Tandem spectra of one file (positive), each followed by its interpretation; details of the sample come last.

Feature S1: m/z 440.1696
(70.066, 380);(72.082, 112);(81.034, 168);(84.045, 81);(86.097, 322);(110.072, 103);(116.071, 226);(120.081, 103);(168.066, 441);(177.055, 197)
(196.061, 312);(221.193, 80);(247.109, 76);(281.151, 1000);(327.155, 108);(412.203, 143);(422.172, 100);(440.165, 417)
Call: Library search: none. Tentative formulas, best first: C16H30N3O9S+ 0.18. By mass alone: 168.066 C8H10NO3+, 86.097 C5H12N+, 70.066 C4H8N+. Commonly read as 86.097 (leucine or isoleucine immonium), 70.066 (proline immonium), though other structures fit. RT = 9.3 min

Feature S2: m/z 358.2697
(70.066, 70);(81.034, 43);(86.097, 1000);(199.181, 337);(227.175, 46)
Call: Main product ions: 199.181 C11H23N2O+, 86.097 C5H12N+, 70.066 C4H8N+. Likely formula C18H35N3O4 ([M+H]+, ion C18H36N3O4+). RT = 9.2 min.
Ranked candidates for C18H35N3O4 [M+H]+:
  Leu-leu-leu, CC(C)CC(N)C(=O)NC(CC(C)C)C(=O)NC(CC(C)C)C(=O)O: 15%
  Ile-Ile-Ile, CCC(C)C(N)C(=O)NC(C(=O)NC(C(=O)O)C(C)CC)C(C)CC: 4%
  something else: 81%

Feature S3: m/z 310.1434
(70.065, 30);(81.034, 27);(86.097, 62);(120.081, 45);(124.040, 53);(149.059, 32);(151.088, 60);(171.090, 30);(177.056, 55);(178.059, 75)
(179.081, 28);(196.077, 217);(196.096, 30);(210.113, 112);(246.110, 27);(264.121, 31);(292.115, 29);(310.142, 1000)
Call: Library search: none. Formula: undetermined. By mass alone: 151.088 C8H11N2O+, 124.040 C6H6NO2+, 86.097 C5H12N+. Commonly read as 86.097 (leucine or isoleucine immonium), though other structures fit. RT = 9.3 min

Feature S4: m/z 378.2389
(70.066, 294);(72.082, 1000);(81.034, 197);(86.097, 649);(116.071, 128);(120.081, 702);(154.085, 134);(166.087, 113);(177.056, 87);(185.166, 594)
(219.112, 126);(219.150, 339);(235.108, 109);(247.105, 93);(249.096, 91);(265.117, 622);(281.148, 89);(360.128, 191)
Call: Peaks explained: 219.150 C13H19N2O+, 185.166 C10H21N2O+, 120.081 C8H10N+, 86.097 C5H12N+, 72.082 C4H10N+, 70.066 C4H8N+. Tentatively Leu-Val-Phe, CC(C)CC(N)C(=O)NC(C(=O)NC(Cc1ccccc1)C(=O)O)C(C)C or a related isomer (C20H31N3O4, [M+H]+). Likely class: Polypeptides. RT = 9.2 min

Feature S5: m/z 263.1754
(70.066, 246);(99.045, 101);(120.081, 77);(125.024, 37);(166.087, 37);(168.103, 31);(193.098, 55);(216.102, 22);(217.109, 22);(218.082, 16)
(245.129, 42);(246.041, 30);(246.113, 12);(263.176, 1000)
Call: Peaks explained: 120.081 C8H10N+, 99.045 C5H7O2+, 70.066 C4H8N+. Likely formula C15H22N2O2 ([M+H]+, ion C15H23N2O2+). RT = 9.2 min

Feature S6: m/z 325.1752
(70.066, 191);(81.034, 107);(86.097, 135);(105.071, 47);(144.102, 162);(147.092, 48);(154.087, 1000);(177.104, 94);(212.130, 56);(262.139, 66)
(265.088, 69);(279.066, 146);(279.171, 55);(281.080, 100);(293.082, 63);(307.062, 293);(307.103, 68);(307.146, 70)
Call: Main product ions: 154.087 C8H12NO2+, 144.102 C7H14NO2+, 86.097 C5H12N+, 70.066 C4H8N+. Tentative composition C16H25N2O5+. RT = 9.2 min

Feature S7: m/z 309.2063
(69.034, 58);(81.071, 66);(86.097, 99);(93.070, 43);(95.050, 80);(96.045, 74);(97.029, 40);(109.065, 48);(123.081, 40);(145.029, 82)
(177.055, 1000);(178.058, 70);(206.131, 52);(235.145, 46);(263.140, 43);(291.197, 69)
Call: Tentative composition C18H29O4+. This spectrum alone may not be enough to confirm it. Some main peaks are unassigned, so the spectrum may be mixed. RT = 9.2 min

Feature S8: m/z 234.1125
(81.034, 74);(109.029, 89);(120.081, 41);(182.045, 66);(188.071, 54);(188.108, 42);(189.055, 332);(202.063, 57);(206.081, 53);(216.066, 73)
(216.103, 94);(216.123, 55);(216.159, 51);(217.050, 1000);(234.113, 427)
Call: Fragments: 216.103 C13H14NO2+, 189.055 C11H9O3+. The ion is C13H16NO3+. RT = 9.3 min

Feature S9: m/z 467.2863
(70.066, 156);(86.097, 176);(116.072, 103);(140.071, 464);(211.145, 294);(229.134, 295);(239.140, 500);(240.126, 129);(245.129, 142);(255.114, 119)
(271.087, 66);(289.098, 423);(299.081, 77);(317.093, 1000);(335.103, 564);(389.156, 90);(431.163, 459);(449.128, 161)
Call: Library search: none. Formula: undetermined. By mass alone: 140.071 C7H10NO2+, 86.097 C5H12N+, 70.066 C4H8N+. Commonly read as 86.097 (leucine or isoleucine immonium), 70.066 (proline immonium), though other structures fit. RT = 9.3 min

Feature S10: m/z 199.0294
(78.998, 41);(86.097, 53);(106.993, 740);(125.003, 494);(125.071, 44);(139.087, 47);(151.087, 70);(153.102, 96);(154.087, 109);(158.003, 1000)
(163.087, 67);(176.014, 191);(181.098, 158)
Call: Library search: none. Formula: undetermined. RT = 9.3 min

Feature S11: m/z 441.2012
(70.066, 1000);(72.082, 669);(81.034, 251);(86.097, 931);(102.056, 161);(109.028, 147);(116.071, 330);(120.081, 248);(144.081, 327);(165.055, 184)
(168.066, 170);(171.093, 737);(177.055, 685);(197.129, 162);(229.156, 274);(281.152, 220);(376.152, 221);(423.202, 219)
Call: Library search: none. Formula: undetermined. By mass alone: 171.093 C11H11N2+, 86.097 C5H12N+, 70.066 C4H8N+. Commonly read as 86.097 (leucine or isoleucine immonium), 70.066 (proline immonium), though other structures fit. RT = 9.2 min

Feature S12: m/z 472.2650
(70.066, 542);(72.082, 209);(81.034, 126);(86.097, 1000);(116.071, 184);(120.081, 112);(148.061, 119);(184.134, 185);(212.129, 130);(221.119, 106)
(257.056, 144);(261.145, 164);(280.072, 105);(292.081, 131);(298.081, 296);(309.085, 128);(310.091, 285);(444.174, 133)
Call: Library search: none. Tentative formulas, best first: C22H38N3O8+ 0.24. By mass alone: 86.097 C5H12N+, 72.082 C4H10N+, 70.066 C4H8N+. Commonly read as 86.097 (leucine or isoleucine immonium), 70.066 (proline immonium), though other structures fit. RT = 9.2 min

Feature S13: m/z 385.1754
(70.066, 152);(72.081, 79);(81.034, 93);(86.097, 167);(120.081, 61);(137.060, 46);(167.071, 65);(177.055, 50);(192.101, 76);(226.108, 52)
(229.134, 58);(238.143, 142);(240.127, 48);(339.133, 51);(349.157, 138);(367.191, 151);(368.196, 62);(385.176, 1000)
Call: Tentative composition C21H25N2O5+. This scan alone may not settle the call. RT = 9.2 min

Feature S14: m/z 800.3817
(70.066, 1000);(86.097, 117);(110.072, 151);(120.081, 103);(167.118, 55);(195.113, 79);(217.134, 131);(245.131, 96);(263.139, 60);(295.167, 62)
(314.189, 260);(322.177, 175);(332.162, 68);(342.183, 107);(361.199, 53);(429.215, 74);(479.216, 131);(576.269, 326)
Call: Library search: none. Formula: undetermined. By mass alone: 120.081 C8H10N+, 86.097 C5H12N+, 70.066 C4H8N+. Commonly read as 70.066 (proline immonium), though other structures fit. RT = 9.2 min

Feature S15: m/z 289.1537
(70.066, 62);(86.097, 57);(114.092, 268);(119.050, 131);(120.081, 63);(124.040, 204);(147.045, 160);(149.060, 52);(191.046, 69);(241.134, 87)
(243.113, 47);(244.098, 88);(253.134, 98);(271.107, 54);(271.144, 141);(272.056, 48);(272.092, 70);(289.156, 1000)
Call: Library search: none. Tentative formulas, best first: C16H21N2O3+ 0.69. The first would be C16H20N2O3 as [M+H]+. Assuming C16H21N2O3+: assigned ions: 147.045 C9H7O2+, 124.040 C6H6NO2+, 114.092 C6H12NO+. Precursor loses H2O to 271.144, 2 H2O to 253.134, C2H7N to 244.098, C2H6O to 243.113. RT = 9.2 min

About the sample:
Source given for the study: cereal vinegar sediment (food)
Instrument: Q Exactive HF-X
Study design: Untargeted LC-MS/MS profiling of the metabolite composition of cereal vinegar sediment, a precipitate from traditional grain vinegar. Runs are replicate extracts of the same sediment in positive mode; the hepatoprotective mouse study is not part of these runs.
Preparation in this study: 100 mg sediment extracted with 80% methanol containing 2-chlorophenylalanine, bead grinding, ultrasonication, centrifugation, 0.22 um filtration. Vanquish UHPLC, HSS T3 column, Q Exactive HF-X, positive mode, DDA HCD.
Material: cereal vinegar sediment
Extract: 80% methanol
Method: positive mode, HSS T3, Q Exactive HF-X
Data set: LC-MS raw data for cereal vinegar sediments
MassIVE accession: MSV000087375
